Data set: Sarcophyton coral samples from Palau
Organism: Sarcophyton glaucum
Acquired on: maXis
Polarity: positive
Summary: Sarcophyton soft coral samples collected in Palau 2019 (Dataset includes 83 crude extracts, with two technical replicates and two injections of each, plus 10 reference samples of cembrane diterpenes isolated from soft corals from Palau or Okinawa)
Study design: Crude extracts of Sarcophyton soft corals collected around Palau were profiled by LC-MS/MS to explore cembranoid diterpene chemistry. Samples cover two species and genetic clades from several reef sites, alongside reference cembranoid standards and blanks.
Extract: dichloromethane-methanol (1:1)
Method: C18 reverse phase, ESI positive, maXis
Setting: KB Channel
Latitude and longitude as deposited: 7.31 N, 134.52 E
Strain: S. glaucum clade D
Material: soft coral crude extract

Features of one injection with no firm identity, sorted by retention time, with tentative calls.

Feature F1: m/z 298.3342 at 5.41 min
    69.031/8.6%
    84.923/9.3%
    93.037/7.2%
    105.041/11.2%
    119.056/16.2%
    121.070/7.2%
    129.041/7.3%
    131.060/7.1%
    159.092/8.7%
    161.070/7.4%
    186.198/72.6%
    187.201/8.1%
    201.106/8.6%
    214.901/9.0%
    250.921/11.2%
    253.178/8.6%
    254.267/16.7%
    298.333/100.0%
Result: Unassigned.

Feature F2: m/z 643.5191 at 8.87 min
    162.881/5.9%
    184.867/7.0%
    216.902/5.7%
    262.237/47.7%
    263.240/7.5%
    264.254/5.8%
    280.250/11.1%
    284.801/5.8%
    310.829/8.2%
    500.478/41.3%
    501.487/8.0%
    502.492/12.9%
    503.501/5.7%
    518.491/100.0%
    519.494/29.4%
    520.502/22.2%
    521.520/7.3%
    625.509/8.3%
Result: Candidate ion formulas, none certain: C36H72N2O5P+ (score 0.86, explains 60%). If right, neutral C36H71N2O5P, [M+H]+. Under C36H72N2O5P+: fragments: 625.509 C36H70N2O4P+, 518.491 C34H64NO2+.

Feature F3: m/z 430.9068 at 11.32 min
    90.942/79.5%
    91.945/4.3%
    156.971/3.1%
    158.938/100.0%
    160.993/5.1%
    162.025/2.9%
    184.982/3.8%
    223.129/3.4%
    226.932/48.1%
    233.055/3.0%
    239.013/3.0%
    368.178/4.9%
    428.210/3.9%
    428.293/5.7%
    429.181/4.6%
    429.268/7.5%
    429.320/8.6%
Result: Reads as inorganic or metal-containing ion.

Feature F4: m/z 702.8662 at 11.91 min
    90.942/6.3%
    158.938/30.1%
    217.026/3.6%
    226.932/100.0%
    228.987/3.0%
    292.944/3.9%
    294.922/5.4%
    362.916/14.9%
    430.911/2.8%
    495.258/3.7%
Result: Candidate ion formulas, none certain: C14H15BrCl2N2NaO20+ (score 0.70, explains 87%). If right, neutral C14H15BrCl2N2O20, [M+Na]+.

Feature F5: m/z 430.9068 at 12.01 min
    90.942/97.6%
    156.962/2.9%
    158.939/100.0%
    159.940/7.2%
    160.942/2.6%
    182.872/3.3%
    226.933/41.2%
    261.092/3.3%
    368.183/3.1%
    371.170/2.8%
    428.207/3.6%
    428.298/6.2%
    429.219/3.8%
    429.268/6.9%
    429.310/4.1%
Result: Reads as inorganic or metal-containing ion.
